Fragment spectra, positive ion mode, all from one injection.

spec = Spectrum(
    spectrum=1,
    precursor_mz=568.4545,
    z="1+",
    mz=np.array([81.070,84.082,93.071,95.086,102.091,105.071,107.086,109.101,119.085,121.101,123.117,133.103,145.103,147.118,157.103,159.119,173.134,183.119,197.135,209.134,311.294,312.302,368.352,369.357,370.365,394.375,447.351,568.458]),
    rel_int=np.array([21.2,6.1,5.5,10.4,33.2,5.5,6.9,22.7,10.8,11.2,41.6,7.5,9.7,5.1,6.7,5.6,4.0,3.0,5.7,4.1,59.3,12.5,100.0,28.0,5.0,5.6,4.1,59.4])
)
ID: Ion C33H62NO6+, likely [M+H]+ of C33H61NO6; structure open. This scan alone may not settle the call. Estimated probability 0.84. RT 389 s.
Ranked candidates for C33H61NO6 [M+H]+: CCCCCCCCCCCCCCCCCC(=O)OCCN1C(C)(C)CC(OC(=O)CCC(=O)O)CC1(C)C (in silico) (18%) | something else (82%)
Annotated peaks: 81.070 = C6H9+ | 84.082 = C5H10N+ | 93.071 = C7H9+ | 95.086 = C7H11+ | 102.091 = C5H12NO+ | 105.071 = C8H9+ | 107.086 = C8H11+ | 109.101 = C8H13+ | 119.085 = C9H11+ | 121.101 = C9H13+ | 123.117 = C9H15+ | 147.118 = C11H15+ | 311.294 = C20H39O2+ | 368.352 = C23H46NO2+ | 568.458 = C33H62NO6+ (precursor)

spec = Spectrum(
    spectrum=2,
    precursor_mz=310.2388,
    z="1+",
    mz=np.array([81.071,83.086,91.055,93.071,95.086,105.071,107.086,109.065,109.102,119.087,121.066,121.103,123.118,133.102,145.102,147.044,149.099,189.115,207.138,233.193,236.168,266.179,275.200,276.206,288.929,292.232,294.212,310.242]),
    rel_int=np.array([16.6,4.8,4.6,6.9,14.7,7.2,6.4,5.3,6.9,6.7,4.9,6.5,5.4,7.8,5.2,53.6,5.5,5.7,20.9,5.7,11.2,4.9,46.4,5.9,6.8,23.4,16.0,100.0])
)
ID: By mass alone: 133.102 C10H13+, 121.066 C8H9O+, 109.065 C7H9O+, 107.086 C8H11+, 105.071 C8H9+, 95.086 C7H11+, 93.071 C7H9+, 91.055 C7H7+, 83.086 C6H11+. RT 205 s.

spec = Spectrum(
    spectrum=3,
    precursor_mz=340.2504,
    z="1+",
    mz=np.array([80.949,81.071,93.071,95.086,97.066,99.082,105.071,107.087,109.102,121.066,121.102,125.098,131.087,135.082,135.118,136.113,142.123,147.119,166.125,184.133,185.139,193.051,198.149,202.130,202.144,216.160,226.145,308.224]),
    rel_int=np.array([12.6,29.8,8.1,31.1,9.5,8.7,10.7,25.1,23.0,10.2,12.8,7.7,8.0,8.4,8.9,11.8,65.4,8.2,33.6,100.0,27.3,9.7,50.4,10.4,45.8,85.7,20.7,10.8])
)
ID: Losses from the precursor: CH4O to 308.224. By mass alone: 142.123 C8H16NO+, 135.118 C10H15+, 121.066 C8H9O+, 109.102 C8H13+, 107.087 C8H11+, 105.071 C8H9+, 95.086 C7H11+, 93.071 C7H9+, 81.071 C6H9+. Tentative formulas, best first: C19H34NO4+ 0.41. RT 207 s.

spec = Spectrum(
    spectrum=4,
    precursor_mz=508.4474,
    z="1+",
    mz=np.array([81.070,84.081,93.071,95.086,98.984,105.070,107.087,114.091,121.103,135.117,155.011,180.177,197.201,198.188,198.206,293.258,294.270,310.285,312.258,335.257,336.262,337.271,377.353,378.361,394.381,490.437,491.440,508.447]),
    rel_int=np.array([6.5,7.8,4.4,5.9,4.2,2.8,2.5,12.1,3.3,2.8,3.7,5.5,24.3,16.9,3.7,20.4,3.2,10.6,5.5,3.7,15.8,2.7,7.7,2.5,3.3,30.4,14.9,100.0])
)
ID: Best ion formula, uncertain: C30H58N3O3+. Estimated probability 0.57. RT 295 s.
Annotated peaks: 81.070 = C6H9+ | 84.081 = C5H10N+ | 93.071 = C7H9+ | 95.086 = C7H11+ | 105.070 = C8H9+ | 114.091 = C6H12NO+ | 135.117 = C10H15+ | 197.201 = C12H25N2+ | 293.258 = C18H33N2O+ | 310.285 = C18H36N3O+ | 335.257 = C21H35O3+ | 377.353 = C24H45N2O+ | 394.381 = C24H48N3O+ | 490.437 = C30H56N3O2+ (loss of H2O) | 508.447 = C30H58N3O3+ (precursor)

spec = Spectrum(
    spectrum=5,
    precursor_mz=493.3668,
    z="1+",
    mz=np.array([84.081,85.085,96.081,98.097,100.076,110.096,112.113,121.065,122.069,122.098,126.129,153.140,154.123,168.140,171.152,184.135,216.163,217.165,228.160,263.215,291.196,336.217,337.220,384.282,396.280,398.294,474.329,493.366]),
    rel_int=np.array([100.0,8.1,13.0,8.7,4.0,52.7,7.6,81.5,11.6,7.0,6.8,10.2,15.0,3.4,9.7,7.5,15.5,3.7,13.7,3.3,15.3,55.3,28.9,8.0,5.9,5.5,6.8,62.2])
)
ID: By mass alone: 112.113 C7H14N+, 110.096 C7H12N+, 98.097 C6H12N+, 96.081 C6H10N+, 84.081 C5H10N+. Tentative formulas, best first: C28H49N2O5+ 0.27. RT 253 s.

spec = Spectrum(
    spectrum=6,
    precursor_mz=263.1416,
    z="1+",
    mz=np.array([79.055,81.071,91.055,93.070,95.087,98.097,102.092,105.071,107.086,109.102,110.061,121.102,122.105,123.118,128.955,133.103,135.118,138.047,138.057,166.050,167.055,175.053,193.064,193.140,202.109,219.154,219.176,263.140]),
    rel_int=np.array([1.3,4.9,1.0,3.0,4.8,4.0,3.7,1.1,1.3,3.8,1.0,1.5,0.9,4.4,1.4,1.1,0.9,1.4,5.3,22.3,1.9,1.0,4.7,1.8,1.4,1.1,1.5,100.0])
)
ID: By mass alone: 107.086 C8H11+, 98.097 C6H12N+, 93.070 C7H9+, 81.071 C6H9+, 79.055 C6H7+. RT 286 s.

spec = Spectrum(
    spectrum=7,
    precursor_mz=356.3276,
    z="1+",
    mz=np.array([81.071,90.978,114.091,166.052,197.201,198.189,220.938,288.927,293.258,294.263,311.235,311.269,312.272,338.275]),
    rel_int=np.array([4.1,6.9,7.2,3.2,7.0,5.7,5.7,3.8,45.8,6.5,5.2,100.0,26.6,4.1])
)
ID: Losses from the precursor: C2H7N to 311.269. Tentative formulas, best first: C20H42N3O2+ 0.29. RT 231 s.

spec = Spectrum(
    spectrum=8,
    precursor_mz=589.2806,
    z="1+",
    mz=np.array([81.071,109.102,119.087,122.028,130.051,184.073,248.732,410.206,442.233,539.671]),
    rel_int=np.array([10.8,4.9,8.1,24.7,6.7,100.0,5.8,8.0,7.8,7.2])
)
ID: By mass alone: 130.051 C5H8NO3+, 81.071 C6H9+. RT 219 s.

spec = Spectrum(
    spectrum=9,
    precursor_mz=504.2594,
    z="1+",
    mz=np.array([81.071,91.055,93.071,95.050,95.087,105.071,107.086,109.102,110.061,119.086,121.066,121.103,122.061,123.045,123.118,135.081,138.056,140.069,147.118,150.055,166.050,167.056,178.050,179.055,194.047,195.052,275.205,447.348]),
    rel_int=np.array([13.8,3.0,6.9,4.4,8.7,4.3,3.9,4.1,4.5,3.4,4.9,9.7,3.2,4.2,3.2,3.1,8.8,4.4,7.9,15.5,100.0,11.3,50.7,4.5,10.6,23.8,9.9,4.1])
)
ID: By mass alone: 93.071 C7H9+, 81.071 C6H9+. RT 284 s.

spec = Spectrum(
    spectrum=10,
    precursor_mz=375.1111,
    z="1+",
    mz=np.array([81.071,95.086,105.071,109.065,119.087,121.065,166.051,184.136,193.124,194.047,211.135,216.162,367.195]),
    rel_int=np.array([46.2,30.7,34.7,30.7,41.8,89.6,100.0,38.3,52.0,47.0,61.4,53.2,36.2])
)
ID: [M+K]+ of C20H20N2O3; best candidate, uncertain: COc1cc(C=CC(=O)NCCc2c[nH]c3ccccc23)ccc1O. This ion alone may not settle the call. Estimated probability 0.67. RT 234 s.
Annotated peaks: 81.071 = C6H9+ | 95.086 = C7H11+ | 105.071 = C8H9+ | 109.065 = C7H9O+ | 121.065 = C8H9O+ | 211.135 = C15H17N+•

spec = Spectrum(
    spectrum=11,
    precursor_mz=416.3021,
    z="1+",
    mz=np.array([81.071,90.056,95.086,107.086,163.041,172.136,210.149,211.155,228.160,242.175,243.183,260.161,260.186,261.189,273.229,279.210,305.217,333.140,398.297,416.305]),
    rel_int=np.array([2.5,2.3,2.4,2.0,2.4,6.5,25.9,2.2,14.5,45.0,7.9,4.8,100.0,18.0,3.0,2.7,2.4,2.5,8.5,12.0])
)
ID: Tentative formulas, best first: C22H42NO6+ 0.33. RT 223 s.

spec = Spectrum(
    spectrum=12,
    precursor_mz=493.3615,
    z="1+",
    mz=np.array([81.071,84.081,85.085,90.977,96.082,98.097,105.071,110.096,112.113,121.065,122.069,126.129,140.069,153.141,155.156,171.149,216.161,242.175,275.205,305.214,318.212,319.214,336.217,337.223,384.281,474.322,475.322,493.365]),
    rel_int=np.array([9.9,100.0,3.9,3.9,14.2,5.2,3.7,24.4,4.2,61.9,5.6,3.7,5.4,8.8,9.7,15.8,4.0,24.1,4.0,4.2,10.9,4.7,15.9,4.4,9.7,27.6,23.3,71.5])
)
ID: By mass alone: 121.065 C8H9O+, 110.096 C7H12N+, 98.097 C6H12N+, 96.082 C6H10N+, 84.081 C5H10N+, 81.071 C6H9+. Tentative formulas, best first: C28H49N2O5+ 0.24. RT 268 s.

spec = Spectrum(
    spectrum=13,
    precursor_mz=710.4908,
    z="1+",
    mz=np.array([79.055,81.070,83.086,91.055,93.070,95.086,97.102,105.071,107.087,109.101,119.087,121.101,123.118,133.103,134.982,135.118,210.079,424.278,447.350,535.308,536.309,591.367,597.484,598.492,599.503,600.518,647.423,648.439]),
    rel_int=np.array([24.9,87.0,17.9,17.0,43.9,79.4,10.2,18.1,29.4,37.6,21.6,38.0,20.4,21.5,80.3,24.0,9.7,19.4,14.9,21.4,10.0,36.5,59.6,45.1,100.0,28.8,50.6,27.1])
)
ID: By mass alone: 121.101 C9H13+, 109.101 C8H13+, 97.102 C7H13+, 95.086 C7H11+, 93.070 C7H9+, 91.055 C7H7+, 83.086 C6H11+, 81.070 C6H9+, 79.055 C6H7+. RT 384 s.

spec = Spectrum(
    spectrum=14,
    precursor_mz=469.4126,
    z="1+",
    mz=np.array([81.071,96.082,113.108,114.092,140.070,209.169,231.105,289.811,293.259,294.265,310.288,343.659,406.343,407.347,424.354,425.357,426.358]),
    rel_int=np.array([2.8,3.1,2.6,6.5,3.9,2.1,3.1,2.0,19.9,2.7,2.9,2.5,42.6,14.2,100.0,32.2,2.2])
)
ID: Losses from the precursor: C2H7N to 424.354. By mass alone: 114.092 C6H12NO+. RT 225 s.

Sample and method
Organism: Zea mays
MS platform: Q-Exactive
Preparation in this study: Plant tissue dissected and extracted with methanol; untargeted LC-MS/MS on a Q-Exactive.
Extract: methanol
Material: corn plant tissue
Treatment: untreated control
Study: Corn-Bacillus Interaction V
Tags: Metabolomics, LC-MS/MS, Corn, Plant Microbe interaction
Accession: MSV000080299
